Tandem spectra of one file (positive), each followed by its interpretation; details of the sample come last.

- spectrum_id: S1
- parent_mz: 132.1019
79.995=3.6
86.097=100.0 <C5H12N+ loss of CH2O2>
88.000=9.2
89.001=5.0
92.947=2.1
98.006=3.4
103.956=3.7
106.014=10.2
107.009=3.8
109.025=3.6
115.965=9.4
116.970=5.9
117.120=2.0
117.959=6.2
123.967=3.1
127.038=4.7
132.103=14.1 <C6H14NO2+ (precursor)>
//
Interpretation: [M+H]+ of C6H13NO2; a weak lead is Leucine, CC(C)CC(N)C(=O)O or something close to it. Class: Carboxylic acids and derivatives. Retention 583 s.
Ranked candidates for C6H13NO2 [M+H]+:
Leucine, CC(C)CC(N)C(=O)O, p=0.50
Isoleucine, CCC(C)C(N)C(=O)O, p=0.07
none of these, p=0.43

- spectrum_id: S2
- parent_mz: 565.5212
81.069=15.0
83.085=7.6 <C6H11+>
85.101=13.6 <C6H13+>
95.084=10.5
97.102=17.1 <C7H13+>
109.102=13.4
111.119=4.9
123.082=5.5
123.119=6.1
125.096=11.8 <C8H13O+>
129.093=9.3
135.118=15.8 <C10H15+>
137.134=9.6
151.152=7.0
153.130=6.9
157.122=6.3 <C9H17O2+>
163.146=5.9
167.142=6.9 <C11H19O+>
167.182=7.0
177.167=5.5
191.179=8.6 <C14H23+>
213.192=7.5
247.245=30.8
263.237=5.3 <C18H31O+>
265.254=100.0 <C18H33O+>
266.257=17.0
271.150=5.0
282.280=12.8
282.311=5.5
283.270=14.6
285.278=9.1 <C18H37O2+>
299.307=10.8
309.330=8.0
310.311=20.8
327.337=7.4
529.498=7.3 <C36H65O2+ loss of 2 H2O>
//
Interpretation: Tentative composition C36H69O4+. Class: Fatty Acyls. Retention 584 s.

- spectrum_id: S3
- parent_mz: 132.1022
86.096=100.0 <C5H12N+ loss of CH2O2>
87.097=10.7
88.005=9.3
91.012=3.7
92.906=4.1
94.901=3.1
98.057=3.6
107.011=5.2
115.963=16.8
116.078=4.3
116.973=2.7
117.972=3.1
121.967=7.9
126.974=4.3
132.100=28.6
//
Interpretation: [M+H]+ of C6H13NO2; a weak lead is Leucine, CC(C)CC(N)C(=O)O or something close to it. Class: Carboxylic acids and derivatives. Retention 584 s.
Ranked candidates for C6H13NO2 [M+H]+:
Leucine, CC(C)CC(N)C(=O)O, p=0.51
Isoleucine, CCC(C)C(N)C(=O)O, p=0.07
none of these, p=0.42

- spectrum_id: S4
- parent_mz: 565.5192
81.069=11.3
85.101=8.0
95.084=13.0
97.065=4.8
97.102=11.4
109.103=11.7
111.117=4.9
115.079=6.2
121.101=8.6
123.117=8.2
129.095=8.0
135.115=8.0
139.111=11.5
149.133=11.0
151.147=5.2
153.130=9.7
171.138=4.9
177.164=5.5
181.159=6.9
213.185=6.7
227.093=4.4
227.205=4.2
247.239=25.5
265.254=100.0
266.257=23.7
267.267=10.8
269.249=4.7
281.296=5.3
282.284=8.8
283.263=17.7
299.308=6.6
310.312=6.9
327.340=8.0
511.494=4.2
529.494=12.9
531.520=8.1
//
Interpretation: Composition C36H69O4+; not identified further. Retention 585 s.

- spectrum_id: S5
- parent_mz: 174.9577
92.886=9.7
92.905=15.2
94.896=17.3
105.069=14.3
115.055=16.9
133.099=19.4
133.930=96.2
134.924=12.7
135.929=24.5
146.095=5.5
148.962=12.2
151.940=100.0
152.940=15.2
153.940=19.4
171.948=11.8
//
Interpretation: Reads as inorganic or metal-containing ion. Retention 585 s.

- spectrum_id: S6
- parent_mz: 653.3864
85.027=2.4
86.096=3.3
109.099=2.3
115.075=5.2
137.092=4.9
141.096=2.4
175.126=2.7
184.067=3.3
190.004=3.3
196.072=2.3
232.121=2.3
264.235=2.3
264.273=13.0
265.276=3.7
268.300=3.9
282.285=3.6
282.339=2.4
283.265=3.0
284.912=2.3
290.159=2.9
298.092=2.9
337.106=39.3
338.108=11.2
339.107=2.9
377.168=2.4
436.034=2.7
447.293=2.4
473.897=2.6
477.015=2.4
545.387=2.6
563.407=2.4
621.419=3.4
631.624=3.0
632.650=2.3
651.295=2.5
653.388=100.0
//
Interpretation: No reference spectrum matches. Formula: undetermined. By mass alone: 115.075 C6H11O2+, 86.096 C5H12N+. Retention 585 s.

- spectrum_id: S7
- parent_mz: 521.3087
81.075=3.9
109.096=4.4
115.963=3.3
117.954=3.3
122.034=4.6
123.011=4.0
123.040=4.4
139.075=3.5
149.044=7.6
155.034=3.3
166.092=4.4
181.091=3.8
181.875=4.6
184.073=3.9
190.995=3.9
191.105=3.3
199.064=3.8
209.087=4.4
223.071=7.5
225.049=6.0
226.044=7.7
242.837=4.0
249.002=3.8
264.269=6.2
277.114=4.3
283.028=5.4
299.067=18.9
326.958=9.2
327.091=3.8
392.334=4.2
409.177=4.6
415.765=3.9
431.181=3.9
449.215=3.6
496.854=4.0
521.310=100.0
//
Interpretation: Reads as siloxane background ion. This scan alone may not settle the call. Retention 585 s.

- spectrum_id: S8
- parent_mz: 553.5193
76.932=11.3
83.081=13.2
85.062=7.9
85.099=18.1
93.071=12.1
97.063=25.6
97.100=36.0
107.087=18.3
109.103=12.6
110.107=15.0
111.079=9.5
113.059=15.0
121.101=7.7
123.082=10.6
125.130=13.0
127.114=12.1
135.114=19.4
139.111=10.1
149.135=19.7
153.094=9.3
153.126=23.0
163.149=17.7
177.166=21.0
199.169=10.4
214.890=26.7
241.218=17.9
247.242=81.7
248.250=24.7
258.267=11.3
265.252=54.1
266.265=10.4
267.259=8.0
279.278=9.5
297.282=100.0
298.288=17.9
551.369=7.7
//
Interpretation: Tentative composition C35H69O4+. This scan alone may not settle the call. Retention 586 s.

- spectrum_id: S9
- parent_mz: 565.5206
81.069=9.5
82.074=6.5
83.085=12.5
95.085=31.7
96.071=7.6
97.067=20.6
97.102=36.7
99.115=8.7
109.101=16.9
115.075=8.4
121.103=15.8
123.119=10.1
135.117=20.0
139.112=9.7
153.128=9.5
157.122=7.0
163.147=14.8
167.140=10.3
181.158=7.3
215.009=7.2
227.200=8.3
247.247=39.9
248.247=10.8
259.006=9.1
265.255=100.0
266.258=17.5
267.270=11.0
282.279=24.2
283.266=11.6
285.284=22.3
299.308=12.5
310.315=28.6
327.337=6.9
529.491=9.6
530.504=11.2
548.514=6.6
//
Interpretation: Composition C36H69O4+; not identified further. Retention 587 s.

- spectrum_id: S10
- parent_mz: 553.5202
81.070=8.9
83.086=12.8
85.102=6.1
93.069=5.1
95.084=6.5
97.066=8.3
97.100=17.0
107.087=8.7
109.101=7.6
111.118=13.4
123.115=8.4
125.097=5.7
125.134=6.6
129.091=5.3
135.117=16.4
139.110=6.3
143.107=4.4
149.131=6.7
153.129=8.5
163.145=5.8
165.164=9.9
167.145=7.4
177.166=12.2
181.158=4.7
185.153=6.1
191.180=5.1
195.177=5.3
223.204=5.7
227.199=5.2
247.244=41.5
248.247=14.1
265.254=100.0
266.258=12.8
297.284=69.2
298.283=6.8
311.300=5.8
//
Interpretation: Tentative composition C35H69O4+. This scan alone may not settle the call. Retention 588 s.

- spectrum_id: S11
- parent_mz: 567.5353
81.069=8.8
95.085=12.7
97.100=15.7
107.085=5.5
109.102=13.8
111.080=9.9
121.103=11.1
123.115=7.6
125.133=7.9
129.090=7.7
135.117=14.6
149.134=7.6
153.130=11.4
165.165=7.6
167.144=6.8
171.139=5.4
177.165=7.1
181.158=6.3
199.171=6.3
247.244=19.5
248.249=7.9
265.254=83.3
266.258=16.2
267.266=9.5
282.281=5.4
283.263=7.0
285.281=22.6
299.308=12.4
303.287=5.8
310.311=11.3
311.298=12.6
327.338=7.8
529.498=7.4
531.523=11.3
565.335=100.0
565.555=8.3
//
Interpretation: Composition C36H71O4+; not identified further. This scan alone may not settle the call. Retention 589 s.

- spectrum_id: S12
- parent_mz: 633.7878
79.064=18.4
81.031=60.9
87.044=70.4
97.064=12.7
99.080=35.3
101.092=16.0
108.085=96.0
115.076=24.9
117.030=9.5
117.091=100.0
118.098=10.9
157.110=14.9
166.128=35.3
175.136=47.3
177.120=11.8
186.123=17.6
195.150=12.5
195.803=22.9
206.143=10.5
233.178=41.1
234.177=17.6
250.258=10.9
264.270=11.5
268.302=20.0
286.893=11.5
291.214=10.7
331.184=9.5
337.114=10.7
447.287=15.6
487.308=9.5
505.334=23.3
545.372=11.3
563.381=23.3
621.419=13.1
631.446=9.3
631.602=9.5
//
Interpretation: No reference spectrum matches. Formula: undetermined. By mass alone: 118.098 C4H12N3O+, 117.091 C6H13O2+, 115.076 C6H11O2+, 99.080 C6H11O+, 97.064 C6H9O+, 87.044 C4H7O2+. Retention 589 s.

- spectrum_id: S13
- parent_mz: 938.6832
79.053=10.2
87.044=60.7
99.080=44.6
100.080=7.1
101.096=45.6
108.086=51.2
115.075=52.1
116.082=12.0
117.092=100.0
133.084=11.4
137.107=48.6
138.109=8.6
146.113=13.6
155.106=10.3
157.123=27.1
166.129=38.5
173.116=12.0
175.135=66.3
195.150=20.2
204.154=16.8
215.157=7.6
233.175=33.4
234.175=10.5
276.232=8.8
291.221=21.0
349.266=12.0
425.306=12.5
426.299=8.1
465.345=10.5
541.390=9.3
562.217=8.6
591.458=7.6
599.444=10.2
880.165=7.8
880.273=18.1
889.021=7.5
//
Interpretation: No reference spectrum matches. Formula: undetermined. By mass alone: 157.123 C9H17O2+, 117.092 C6H13O2+, 116.082 C4H10N3O+, 99.080 C6H11O+, 87.044 C4H7O2+. Retention 589 s.

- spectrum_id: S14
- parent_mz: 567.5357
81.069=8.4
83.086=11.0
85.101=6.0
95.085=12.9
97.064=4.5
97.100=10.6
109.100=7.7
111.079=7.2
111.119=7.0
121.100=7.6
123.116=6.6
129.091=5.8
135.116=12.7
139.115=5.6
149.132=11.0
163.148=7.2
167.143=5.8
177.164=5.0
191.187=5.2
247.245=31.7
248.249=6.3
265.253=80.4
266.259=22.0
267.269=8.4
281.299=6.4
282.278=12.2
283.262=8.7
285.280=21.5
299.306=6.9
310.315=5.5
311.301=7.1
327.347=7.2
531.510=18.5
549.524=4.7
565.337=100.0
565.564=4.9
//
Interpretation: Composition C36H71O4+; not identified further. This scan alone may not settle the call. Retention 590 s.

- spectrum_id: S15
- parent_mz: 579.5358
79.052=11.0
81.070=26.7 <C6H9+>
83.047=6.8
83.086=16.9 <C6H11+>
93.070=15.4 <C7H9+>
97.063=24.6
97.102=15.2 <C7H13+>
109.103=7.2
111.115=20.1
121.102=11.3 <C9H13+>
124.123=8.4
135.120=11.3
139.111=11.2 <C9H15O+>
149.132=11.5 <C11H17+>
151.151=11.0
153.163=8.4 <C11H21+>
163.150=8.4
181.158=9.1 <C12H21O+>
199.170=8.6 <C12H23O2+>
226.161=7.2
232.071=7.0
241.226=8.2
247.242=55.1 <C18H31+>
248.249=15.5
265.254=100.0
266.263=6.8
297.280=89.0 <C19H37O2+>
298.281=22.5
299.279=6.6
355.227=8.4
447.255=8.9
559.489=9.8
575.501=6.8
576.422=9.1
576.513=44.2
577.503=15.2
//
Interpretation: Tentative composition C37H71O4+. Retention 590 s.

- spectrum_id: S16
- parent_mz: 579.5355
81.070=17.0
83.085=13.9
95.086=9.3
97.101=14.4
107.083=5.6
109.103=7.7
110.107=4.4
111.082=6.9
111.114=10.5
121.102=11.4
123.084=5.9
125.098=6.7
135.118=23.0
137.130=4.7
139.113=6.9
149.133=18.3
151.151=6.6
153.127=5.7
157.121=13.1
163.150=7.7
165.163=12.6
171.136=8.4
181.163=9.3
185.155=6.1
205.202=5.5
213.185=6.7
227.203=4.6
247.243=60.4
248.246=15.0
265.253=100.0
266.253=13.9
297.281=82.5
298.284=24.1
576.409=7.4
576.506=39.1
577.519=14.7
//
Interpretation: Tentative composition C37H71O4+. This scan alone may not settle the call. Retention 591 s.

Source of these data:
Species: Homo sapiens
MS platform: maXis
Study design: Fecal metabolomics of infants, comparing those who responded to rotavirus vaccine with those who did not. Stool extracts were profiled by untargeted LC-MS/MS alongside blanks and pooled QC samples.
Run details: clinical group: rotavirus vaccine non-responder; cesarean delivery: No; treatment: antibiotic use: <6 months; material: stool; extract: 90% ethanol
Project: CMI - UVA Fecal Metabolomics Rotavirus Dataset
